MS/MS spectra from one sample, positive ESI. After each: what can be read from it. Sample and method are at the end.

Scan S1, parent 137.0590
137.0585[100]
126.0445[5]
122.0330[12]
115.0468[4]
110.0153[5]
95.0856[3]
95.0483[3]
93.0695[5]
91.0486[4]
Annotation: Tentative composition C8H9O2+. This scan alone may not settle the call. Retention 1.4 min.

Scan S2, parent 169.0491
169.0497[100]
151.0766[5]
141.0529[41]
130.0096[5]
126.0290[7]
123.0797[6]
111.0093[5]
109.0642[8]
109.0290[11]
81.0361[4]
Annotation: Ion C8H9O4+, likely [M+H]+ of C8H8O4; structure open. Retention 1.4 min.

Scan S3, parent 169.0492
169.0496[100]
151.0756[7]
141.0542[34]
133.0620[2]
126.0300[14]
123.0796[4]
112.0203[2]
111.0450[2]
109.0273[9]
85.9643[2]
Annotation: [M+H]+ of C8H8O4; best candidate, uncertain: 2,6-Dimethoxyquinone, COC1=CC(=O)C=C(OC)C1=O. Class: Organooxygen compounds. This scan alone may not settle the call. Retention 1.4 min.
Peak formulas, by exact mass: 109.0273 C6H5O2+ loss of C2H4O2; 126.0300 C6H6O3+•; 141.0542 C7H9O3+ loss of CO; 169.0496 C8H9O4+ (precursor)
Ranked candidates for C8H8O4 [M+H]+: 2,6-Dimethoxyquinone, COC1=CC(=O)C=C(OC)C1=O, p=0.68; 2,5-Dimethoxy-1,4-benzoquinone, COC1=CC(=O)C(OC)=CC1=O, p=0.07; 3,5-dimethoxycyclohexa-3,5-diene-1,2-dione, COC1=CC(=O)C(=O)C(OC)=C1, p=0.03; 4,5-dimethoxycyclohexa-3,5-diene-1,2-dione, COC1=CC(=O)C(=O)C=C1OC, p=0.03; none of these, p=0.19

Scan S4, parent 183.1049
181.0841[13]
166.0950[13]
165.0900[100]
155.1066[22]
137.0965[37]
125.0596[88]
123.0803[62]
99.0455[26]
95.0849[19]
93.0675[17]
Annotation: Not annotated. Retention 1.4 min.

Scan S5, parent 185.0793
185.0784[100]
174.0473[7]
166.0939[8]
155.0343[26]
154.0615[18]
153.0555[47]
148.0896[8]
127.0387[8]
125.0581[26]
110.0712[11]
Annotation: Precursor loses C2H4O2 to 125.0581. Fragments with one fitting formula: 127.0387 C6H7O3+. Retention 1.5 min.

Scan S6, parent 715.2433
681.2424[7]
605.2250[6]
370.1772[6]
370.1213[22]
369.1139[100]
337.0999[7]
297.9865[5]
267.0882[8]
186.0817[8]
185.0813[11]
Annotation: Tentative composition C32H43O18+. This scan alone may not settle the call. Retention 1.6 min.

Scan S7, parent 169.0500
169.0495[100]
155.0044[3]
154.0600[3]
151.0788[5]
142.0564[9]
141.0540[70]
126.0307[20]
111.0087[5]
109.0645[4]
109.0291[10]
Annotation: Ion C8H9O4+, likely [M+H]+ of C8H8O4; structure open. This scan alone may not settle the call. Retention 1.6 min.
Peak formulas, by exact mass: 126.0307 C6H6O3+•; 141.0540 C7H9O3+ loss of CO; 169.0495 C8H9O4+ (precursor)
Ranked candidates for C8H8O4 [M+H]+: 2,6-Dimethoxyquinone, COC1=CC(=O)C=C(OC)C1=O, p=0.23; 3-hydroxy-4-methoxy-6-oxocyclohexa-2,4-diene-1-carbaldehyde, COC1=CC(=O)C(C=O)C=C1O, p=0.08; 3-methoxy-5-methylcyclohex-5-ene-1,2,4-trione, COC1C(=O)C(=O)C=C(C)C1=O, p=0.05; none of these, p=0.64

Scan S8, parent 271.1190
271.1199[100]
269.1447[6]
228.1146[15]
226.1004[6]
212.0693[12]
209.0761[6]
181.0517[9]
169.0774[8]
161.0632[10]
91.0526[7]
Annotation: Unknown. Retention 1.6 min.

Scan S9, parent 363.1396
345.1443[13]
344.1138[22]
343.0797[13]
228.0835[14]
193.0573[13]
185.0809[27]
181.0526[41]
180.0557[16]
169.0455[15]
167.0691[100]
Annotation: No confident match or formula. Retention 1.6 min.

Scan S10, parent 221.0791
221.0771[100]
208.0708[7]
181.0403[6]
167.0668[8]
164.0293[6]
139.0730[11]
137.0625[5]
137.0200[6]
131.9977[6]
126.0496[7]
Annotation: Tentative composition C10H14NaO4+. This scan alone may not settle the call. Retention 1.6 min.

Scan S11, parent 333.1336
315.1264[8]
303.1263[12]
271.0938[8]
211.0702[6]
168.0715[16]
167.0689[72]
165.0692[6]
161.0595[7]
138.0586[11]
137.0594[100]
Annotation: Tentative composition C18H21O6+. This scan alone may not settle the call. Retention 1.7 min.
Peak formulas, by exact mass: 137.0594 C8H9O2+; 161.0595 C10H9O2+; 165.0692 C13H9+; 167.0689 C9H11O3+

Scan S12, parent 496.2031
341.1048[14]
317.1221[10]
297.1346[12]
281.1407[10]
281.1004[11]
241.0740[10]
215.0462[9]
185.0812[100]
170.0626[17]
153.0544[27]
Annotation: The ion is C20H34NO13+. This scan alone may not settle the call. Retention 1.7 min.

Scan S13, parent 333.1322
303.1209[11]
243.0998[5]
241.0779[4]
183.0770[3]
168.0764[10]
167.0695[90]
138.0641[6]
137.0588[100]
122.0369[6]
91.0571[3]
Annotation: Tentative composition C18H21O6+. This scan alone may not settle the call. Retention 1.7 min.
Peak formulas, by exact mass: 137.0588 C8H9O2+; 167.0695 C9H11O3+; 168.0764 C9H12O3+•; 243.0998 C15H15O3+ loss of C3H6O3; 303.1209 C17H19O5+ loss of CH2O

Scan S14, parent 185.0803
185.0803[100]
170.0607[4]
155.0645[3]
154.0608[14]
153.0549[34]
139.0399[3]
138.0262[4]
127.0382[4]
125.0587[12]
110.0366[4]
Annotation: Likely 3,4,5-Trimethoxyphenol, COc1cc(O)cc(OC)c1OC or a close isomer (C9H12O4, [M+H]+). Class: Phenols. This scan alone may not settle the call. Retention 1.7 min.
Peak formulas, by exact mass: 110.0366 C6H6O2+•; 125.0587 C7H9O2+ loss of C2H4O2; 127.0382 C6H7O3+ loss of C3H6O; 153.0549 C8H9O3+ loss of CH4O; 185.0803 C9H13O4+ (precursor)
Ranked candidates for C9H12O4 [M+H]+: 3,4,5-Trimethoxyphenol, COc1cc(O)cc(OC)c1OC, p=0.31; 2,4,5-trimethoxyphenol, COc1cc(OC)c(OC)cc1O, p=0.14; 2,3,5-trimethoxyphenol, COc1cc(O)c(OC)c(OC)c1, p=0.04; 2,4,6-Trimethoxyphenol, COc1cc(OC)c(O)c(OC)c1, p=0.04; none of these, p=0.47

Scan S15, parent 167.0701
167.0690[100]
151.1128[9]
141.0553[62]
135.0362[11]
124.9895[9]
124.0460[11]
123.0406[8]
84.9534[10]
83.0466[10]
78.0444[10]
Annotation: Ion C9H11O3+, likely [M+H]+ of C9H10O3; structure open. Retention 1.7 min.

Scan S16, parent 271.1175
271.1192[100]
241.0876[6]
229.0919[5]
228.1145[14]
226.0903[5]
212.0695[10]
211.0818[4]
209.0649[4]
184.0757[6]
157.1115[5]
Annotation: Unknown. Retention 1.7 min.

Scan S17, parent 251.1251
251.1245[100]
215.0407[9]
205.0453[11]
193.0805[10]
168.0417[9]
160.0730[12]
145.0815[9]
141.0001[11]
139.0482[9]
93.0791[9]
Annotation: Tentative composition C12H20NaO4+. This scan alone may not settle the call. Retention 1.7 min.

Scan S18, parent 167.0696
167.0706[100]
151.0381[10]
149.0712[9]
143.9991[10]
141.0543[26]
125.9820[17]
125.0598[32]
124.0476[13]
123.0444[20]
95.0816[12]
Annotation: Tentative composition C9H11O3+. Retention 1.7 min.

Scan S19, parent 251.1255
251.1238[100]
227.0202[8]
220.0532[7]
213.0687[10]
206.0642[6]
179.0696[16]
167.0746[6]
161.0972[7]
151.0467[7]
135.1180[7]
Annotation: The ion is C12H20NaO4+. This scan alone may not settle the call. Retention 1.7 min.

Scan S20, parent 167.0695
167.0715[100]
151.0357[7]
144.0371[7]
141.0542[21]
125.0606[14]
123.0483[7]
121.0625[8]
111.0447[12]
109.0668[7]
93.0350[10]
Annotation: Precursor loses CH2O2 to 121.0625. Fragments with one fitting formula: 141.0542 C7H9O3+. Retention 1.7 min.

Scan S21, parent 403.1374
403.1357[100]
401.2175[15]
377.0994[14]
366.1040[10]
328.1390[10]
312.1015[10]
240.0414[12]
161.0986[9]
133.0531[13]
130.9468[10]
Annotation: Tentative composition C19H24NaO8+. This scan alone may not settle the call. Retention 1.7 min.

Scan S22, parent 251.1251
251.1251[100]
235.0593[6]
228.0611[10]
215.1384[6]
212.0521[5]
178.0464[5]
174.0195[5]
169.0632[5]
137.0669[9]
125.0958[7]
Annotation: The ion is C12H20NaO4+. This scan alone may not settle the call. Retention 1.7 min.

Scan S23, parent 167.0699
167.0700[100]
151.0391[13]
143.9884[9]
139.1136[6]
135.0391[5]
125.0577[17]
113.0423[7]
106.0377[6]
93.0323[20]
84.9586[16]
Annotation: Ion C9H11O3+, likely [M+H]+ of C9H10O3; structure open. Retention 1.7 min.

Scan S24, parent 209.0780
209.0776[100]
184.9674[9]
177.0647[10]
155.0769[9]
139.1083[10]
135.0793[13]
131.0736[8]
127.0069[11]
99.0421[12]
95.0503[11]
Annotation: Tentative composition C9H14NaO4+. This scan alone may not settle the call. Retention 1.8 min.

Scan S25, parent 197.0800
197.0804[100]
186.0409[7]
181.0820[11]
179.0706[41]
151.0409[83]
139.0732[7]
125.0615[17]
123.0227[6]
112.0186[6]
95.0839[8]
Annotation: The ion is C10H13O4+. This scan alone may not settle the call. Retention 1.8 min.

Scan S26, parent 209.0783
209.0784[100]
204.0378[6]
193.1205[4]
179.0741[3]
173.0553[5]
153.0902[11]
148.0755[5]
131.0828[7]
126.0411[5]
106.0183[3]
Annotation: Tentative composition C9H14NaO4+. This scan alone may not settle the call. Retention 1.8 min.

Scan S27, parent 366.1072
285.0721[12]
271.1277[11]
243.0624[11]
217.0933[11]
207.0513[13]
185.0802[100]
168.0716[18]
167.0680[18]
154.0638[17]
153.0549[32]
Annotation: No annotation. Retention 1.8 min.

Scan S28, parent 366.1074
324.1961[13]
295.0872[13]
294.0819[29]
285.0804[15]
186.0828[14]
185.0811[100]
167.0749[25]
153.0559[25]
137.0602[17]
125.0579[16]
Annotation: Unassigned. Retention 1.8 min.

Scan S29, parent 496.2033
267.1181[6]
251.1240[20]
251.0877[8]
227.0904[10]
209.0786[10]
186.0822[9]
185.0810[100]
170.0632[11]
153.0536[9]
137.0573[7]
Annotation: [M+NH4]+ of C20H30O13; a weak lead is COc1cc(OC2OC(COC3OCC(O)C(O)C3O)C(O)C(O)C2O)cc(OC)c1OC or something close to it. Retention 1.9 min.
Peak formulas, by exact mass: 153.0536 C8H9O3+; 185.0810 C9H13O4+; 227.0904 C11H15O5+

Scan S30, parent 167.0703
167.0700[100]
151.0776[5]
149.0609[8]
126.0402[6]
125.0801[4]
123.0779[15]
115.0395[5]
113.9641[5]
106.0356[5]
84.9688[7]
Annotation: Tentative composition C9H11O3+. Retention 1.9 min.

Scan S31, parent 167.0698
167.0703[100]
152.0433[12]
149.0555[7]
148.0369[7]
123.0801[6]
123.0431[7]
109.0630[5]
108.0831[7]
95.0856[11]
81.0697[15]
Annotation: The ion is C9H11O3+. Retention 1.9 min.

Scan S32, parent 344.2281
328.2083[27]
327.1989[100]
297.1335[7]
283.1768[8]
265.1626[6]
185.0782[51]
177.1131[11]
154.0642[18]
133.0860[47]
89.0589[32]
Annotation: Likely heptaethylene glycol, OCCOCCOCCOCCOCCOCCOCCO (C14H30O8, [M+NH4]+). Class: Organooxygen compounds. Retention 1.9 min.
Peak formulas, by exact mass: 89.0589 C4H9O2+ (*CCOCCO); 133.0860 C6H13O3+ (*CCOCCOCCO); 177.1131 C11H15NO+•; 265.1626 C12H25O6+ (*CCOCCOCCOCCOCCOCCO); 327.1989 C14H31O8+ loss of NH3
Ranked candidates for C14H30O8 [M+NH4]+: heptaethylene glycol, OCCOCCOCCOCCOCCOCCOCCO, p=0.84; none of these, p=0.16

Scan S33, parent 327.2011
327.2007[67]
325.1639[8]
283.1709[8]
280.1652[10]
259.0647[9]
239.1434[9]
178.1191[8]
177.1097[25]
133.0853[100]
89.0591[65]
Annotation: [M+H]+ of C14H30O8; best candidate, uncertain: heptaethylene glycol, OCCOCCOCCOCCOCCOCCOCCO. Class: Organooxygen compounds. This scan alone may not settle the call. Retention 2.0 min.
Peak formulas, by exact mass: 89.0591 C4H9O2+; 133.0853 C6H13O3+; 327.2007 C14H31O8+ (precursor)
Ranked candidates for C14H30O8 [M+H]+: heptaethylene glycol, OCCOCCOCCOCCOCCOCCOCCO, p=0.54; CCOC(O)COCCOCCOCCOCCOCCO, p=0.03; none of these, p=0.43

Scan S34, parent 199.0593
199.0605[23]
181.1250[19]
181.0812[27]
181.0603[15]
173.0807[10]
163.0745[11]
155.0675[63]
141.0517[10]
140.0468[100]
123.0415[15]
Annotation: [M+H]+ of C9H10O5; best candidate, uncertain: Syringic acid, COc1cc(C(=O)O)cc(OC)c1O. Retention 2.0 min.
